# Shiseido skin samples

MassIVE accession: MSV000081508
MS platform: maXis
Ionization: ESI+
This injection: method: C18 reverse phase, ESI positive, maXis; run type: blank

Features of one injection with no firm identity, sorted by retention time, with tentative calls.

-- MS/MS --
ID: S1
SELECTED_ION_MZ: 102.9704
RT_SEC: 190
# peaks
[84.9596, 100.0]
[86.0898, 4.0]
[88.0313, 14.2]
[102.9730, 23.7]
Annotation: Likely inorganic or metal-containing ion. This scan alone may not settle the call. Estimated probability 0.78.

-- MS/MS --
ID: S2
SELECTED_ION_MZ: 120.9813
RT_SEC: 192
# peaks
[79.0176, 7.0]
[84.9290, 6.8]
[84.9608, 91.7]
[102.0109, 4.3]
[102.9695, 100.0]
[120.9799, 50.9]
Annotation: Likely inorganic or metal-containing ion. This scan alone may not settle the call. Estimated probability 0.64.

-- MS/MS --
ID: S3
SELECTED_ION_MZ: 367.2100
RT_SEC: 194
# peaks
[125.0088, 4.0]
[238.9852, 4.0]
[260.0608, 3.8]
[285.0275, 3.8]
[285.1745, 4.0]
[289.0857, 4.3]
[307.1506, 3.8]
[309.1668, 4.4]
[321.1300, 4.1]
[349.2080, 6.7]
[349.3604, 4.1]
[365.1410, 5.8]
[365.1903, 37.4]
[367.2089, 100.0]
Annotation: Tentative composition C18H32NaO6+. This ion alone may not settle the call.

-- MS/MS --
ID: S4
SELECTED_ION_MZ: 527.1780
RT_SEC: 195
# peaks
[153.0553, 4.2] (C8H9O3+)
[181.0495, 100.0] (C9H9O4+)
[182.0544, 12.2]
[185.0805, 22.3] (C9H13O4+)
[186.0812, 6.2]
[199.0602, 10.5] (C9H11O5+)
[325.0885, 7.5] (C15H17O8+)
[343.1002, 16.6] (C15H19O9+)
Annotation: [M+H]+ of C24H30O13; a weak lead is COc1cc(C(=O)OCC2OC(Oc3cc(OC)c(OC)c(OC)c3)C(O)C(O)C2O)cc(OC)c1O or something close to it. Estimated probability 0.52.
Structure candidates for C24H30O13 [M+H]+, most likely first: COc1cc(C(=O)OCC2OC(Oc3cc(OC)c(OC)c(OC)c3)C(O)C(O)C2O)cc(OC)c1O (12%) | COc1cc(OC)c(OC2OC(COC(=O)c3cc(OC)c(O)c(OC)c3)C(O)C(O)C2O)c(OC)c1 (in silico) (4%) | other (84%)

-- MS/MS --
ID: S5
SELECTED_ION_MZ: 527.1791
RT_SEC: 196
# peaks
[181.0493, 100.0] (C9H9O4+)
[182.0522, 9.4]
[185.0804, 21.8] (C9H13O4+)
[199.0602, 9.8] (C9H11O5+)
[325.0912, 4.3] (C15H17O8+)
[343.1018, 14.6] (C15H19O9+)
Annotation: [M+H]+ of C24H30O13; a weak lead is COc1cc(C(=O)OCC2OC(Oc3cc(OC)c(OC)c(OC)c3)C(O)C(O)C2O)cc(OC)c1O or something close to it. Class: Tannins. Estimated probability 0.53.
Structure candidates for C24H30O13 [M+H]+, most likely first: COc1cc(C(=O)OCC2OC(Oc3cc(OC)c(OC)c(OC)c3)C(O)C(O)C2O)cc(OC)c1O (12%) | COc1cc(OC)c(OC2OC(COC(=O)c3cc(OC)c(O)c(OC)c3)C(O)C(O)C2O)c(OC)c1 (in silico) (4%) | other (84%)

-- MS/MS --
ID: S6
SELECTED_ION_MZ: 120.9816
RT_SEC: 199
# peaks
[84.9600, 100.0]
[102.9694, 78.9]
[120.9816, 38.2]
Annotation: Likely inorganic or metal-containing ion. This scan alone may not settle the call. Estimated probability 0.78.

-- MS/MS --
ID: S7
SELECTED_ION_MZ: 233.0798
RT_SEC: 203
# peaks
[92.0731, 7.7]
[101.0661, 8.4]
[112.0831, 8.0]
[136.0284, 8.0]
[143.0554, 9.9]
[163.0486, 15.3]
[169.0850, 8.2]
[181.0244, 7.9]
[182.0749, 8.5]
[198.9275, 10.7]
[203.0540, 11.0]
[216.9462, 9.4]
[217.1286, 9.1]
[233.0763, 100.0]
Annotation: Tentative composition C11H14NaO4+. This ion alone may not settle the call.

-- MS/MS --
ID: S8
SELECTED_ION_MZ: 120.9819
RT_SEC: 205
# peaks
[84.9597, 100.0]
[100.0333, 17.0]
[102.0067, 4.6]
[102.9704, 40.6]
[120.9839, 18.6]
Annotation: Likely inorganic or metal-containing ion. This scan alone may not settle the call. Estimated probability 0.76.

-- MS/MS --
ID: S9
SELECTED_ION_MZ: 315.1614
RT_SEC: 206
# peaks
[199.0732, 9.7] (C13H11O2+)
[211.0748, 43.1] (C14H11O2+)
[212.0794, 15.6]
[225.0883, 8.5]
[226.0977, 6.1]
[237.0920, 12.8] (C16H13O2+ loss of C3H10O2)
[238.0945, 9.7]
[245.1301, 5.6]
[253.1275, 6.2]
[267.9169, 5.3]
[279.1381, 100.0] (C19H19O2+ loss of 2 H2O)
[280.1454, 24.6]
[297.1512, 22.4] (C19H21O3+ loss of H2O)
[298.1516, 9.4]
Annotation: [M+H]+ of C19H22O4; a weak lead is Oc1ccc2cc1Oc1ccc(cc1)CCC(O)CC(O)CC2 or something close to it. Estimated probability 0.50.
Structure candidates for C19H22O4 [M+H]+, most likely first: Oc1ccc2cc1Oc1ccc(cc1)CCC(O)CC(O)CC2 (21%) | Oc1ccc2cc1Oc1ccc(cc1)CCCCC(O)C(O)C2 (in silico) (4%) | Oc1ccc2cc1Oc1ccc(cc1)C(O)CCCC(O)CC2 (4%) | Oc1ccc2cc1Oc1ccc(cc1)C(O)CC(O)CCCC2 (3%) | other (68%)

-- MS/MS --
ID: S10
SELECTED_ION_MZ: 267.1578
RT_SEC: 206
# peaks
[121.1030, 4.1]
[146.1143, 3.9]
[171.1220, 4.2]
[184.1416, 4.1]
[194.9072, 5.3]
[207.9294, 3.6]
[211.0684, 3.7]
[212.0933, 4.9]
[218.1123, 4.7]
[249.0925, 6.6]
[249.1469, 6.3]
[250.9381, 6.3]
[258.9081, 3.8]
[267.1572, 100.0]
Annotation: Mass differences fit H2O to 249.1469. Fragments with one fitting formula: 121.1030 C9H13+. No confident formula. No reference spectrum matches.

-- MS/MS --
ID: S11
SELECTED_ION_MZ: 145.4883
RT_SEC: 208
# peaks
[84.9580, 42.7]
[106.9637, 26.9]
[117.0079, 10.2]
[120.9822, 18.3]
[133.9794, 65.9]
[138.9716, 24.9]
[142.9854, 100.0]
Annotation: Likely inorganic or metal-containing ion. Estimated probability 0.80.

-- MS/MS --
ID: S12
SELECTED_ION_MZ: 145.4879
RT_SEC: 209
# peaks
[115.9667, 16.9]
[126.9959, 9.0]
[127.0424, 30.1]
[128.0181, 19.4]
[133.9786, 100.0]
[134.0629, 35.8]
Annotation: Likely inorganic or metal-containing ion. This scan alone may not settle the call. Estimated probability 0.72.

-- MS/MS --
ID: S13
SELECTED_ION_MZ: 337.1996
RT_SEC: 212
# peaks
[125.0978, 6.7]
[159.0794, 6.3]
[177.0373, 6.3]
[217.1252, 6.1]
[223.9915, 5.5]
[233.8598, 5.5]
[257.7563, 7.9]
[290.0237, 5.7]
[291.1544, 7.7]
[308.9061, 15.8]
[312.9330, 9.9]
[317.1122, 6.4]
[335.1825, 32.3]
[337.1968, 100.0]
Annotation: Fragments with one fitting formula: 125.0978 C8H13O+. No confident formula. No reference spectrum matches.

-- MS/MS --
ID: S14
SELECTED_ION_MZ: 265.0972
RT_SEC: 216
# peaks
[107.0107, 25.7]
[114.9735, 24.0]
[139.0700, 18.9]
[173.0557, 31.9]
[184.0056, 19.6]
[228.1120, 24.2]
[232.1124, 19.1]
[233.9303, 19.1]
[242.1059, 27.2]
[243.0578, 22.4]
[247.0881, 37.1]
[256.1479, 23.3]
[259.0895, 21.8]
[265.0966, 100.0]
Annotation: Mass differences fit H2O to 247.0881. No confident formula. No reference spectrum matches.

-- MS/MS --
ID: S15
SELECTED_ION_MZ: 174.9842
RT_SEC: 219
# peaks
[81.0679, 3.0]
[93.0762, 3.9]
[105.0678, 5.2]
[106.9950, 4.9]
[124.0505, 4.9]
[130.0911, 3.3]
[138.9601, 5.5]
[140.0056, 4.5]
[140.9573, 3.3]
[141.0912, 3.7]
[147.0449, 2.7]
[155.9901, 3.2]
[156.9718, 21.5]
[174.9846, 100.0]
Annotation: Likely inorganic or metal-containing ion. This scan alone may not settle the call. Estimated probability 0.78.

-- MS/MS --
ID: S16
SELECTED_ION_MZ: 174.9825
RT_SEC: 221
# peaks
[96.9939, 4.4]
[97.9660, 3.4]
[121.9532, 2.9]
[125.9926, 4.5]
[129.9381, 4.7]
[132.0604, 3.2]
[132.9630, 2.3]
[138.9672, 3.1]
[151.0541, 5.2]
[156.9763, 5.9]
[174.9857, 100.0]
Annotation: Likely inorganic or metal-containing ion. This scan alone may not settle the call. Estimated probability 0.73.

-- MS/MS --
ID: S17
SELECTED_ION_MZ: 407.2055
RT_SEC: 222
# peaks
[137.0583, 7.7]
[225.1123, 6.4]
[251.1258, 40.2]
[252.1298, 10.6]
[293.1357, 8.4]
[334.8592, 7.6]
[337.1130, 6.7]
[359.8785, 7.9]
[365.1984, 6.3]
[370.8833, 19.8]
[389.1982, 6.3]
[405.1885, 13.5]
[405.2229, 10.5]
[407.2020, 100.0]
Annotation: Tentative composition C20H32NaO7+. This spectrum alone may not be enough to confirm it.

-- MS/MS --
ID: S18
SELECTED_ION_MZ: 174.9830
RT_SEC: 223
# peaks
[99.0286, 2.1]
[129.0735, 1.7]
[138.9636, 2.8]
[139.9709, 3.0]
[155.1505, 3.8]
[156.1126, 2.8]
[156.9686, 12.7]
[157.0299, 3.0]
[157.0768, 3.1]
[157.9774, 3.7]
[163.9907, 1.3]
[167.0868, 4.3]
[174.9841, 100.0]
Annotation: Likely inorganic or metal-containing ion. This scan alone may not settle the call. Estimated probability 0.74.

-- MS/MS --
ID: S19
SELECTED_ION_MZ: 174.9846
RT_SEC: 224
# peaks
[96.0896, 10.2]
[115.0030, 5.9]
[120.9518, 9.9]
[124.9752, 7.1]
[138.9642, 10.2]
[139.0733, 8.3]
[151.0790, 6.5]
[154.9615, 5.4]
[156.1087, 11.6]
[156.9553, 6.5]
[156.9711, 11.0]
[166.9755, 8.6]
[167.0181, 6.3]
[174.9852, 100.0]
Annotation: Likely inorganic or metal-containing ion. This scan alone may not settle the call. Estimated probability 0.76.

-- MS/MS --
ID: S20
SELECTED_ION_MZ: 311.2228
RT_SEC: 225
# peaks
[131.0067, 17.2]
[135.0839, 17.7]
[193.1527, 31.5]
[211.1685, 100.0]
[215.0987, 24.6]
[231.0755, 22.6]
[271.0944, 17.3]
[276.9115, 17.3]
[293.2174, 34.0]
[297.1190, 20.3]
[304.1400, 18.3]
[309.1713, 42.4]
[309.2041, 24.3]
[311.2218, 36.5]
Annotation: Tentative composition C18H31O4+. This scan alone may not settle the call. Some main peaks are unassigned, so the spectrum may be mixed.

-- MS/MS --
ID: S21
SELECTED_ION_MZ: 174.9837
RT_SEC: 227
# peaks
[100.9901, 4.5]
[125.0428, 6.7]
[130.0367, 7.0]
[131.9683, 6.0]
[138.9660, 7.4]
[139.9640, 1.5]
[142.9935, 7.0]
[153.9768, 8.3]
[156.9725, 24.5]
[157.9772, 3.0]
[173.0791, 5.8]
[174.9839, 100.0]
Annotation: Likely inorganic or metal-containing ion. This scan alone may not settle the call. Estimated probability 0.78.

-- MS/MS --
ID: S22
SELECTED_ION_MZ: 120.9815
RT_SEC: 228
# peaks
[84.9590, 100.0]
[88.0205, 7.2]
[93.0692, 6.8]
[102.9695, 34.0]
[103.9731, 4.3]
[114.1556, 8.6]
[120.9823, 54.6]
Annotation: Likely inorganic or metal-containing ion. This scan alone may not settle the call. Estimated probability 0.74.

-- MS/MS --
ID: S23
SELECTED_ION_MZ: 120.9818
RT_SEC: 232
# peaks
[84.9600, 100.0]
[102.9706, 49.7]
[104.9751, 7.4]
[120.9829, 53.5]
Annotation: Probably not a sample metabolite as such: calcium adduct ion, CaCH5O4+. This scan alone may not settle the call. Estimated probability 0.78.

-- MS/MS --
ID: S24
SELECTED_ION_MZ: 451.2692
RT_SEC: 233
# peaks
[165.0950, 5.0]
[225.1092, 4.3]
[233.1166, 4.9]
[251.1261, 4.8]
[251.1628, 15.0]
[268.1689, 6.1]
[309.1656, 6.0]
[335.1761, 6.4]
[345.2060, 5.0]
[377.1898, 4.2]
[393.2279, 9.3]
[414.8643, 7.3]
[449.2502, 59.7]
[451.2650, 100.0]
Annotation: Tentative formulas, best first: C26H35N4O3+ (score 0.08, explains 83%). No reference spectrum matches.

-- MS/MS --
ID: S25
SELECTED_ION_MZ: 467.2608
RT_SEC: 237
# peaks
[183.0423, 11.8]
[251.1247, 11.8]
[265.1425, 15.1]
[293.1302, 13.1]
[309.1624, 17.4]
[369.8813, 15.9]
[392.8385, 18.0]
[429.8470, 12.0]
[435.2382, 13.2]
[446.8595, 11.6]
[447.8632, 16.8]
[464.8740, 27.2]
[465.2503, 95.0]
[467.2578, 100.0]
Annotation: Mass differences fit CH4O to 435.2382. No confident formula. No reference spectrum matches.

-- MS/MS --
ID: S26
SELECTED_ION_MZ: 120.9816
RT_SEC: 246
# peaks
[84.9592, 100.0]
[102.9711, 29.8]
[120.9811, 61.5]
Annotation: Likely inorganic or metal-containing ion. This scan alone may not settle the call. Estimated probability 0.77.

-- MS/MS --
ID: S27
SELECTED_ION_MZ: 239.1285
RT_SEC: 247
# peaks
[105.0338, 46.5] (C7H5O+)
[106.0331, 6.9]
[109.0633, 7.5] (C7H9O+)
[111.0813, 7.3] (C7H11O+)
[118.0930, 8.1]
[154.0887, 8.1]
[163.0737, 100.0] (C10H11O2+ loss of C3H8O2)
[164.0706, 9.4]
[200.0890, 9.8]
[206.0880, 5.6]
[212.0832, 8.4]
[218.1079, 9.4]
[219.1259, 6.6]
[239.1311, 12.6]
Annotation: Ion C13H19O4+, likely [M+H]+ of C13H18O4; structure open. Class: Benzene and substituted derivatives. This scan alone may not settle the call. Estimated probability 0.93.
Structure candidates for C13H18O4 [M+H]+, most likely first: 1-(2-hydroxypropoxy)propan-2-yl benzoate, CC(O)COCC(C)OC(=O)c1ccccc1 (17%) | 1-(1-hydroxypropan-2-yloxy)propan-2-yl benzoate, CC(CO)OCC(C)OC(=O)c1ccccc1 (8%) | 2-(2-hydroxypropoxy)propyl benzoate, CC(O)COC(C)COC(=O)c1ccccc1 (8%) | 3-(3-hydroxypropoxy)propyl benzoate, O=C(OCCCOCCCO)c1ccccc1 (5%) | 2-(1-hydroxypropan-2-yloxy)propyl benzoate, CC(CO)OC(C)COC(=O)c1ccccc1 (4%) | other (58%)

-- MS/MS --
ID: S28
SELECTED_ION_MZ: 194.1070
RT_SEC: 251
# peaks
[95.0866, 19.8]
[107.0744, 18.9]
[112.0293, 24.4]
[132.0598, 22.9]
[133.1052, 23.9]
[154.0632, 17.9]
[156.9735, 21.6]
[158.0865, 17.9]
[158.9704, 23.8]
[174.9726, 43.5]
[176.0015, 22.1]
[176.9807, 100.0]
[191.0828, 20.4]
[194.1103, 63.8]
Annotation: Mass differences fit 2 H2O to 158.0865. No confident formula. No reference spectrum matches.

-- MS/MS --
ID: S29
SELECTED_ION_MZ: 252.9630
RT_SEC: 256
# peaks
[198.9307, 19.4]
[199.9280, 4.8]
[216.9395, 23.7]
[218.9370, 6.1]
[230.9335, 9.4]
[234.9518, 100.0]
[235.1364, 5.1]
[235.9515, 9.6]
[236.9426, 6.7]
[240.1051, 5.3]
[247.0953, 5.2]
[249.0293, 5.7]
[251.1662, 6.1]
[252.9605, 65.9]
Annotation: Likely inorganic or metal-containing ion. Estimated probability 0.80.
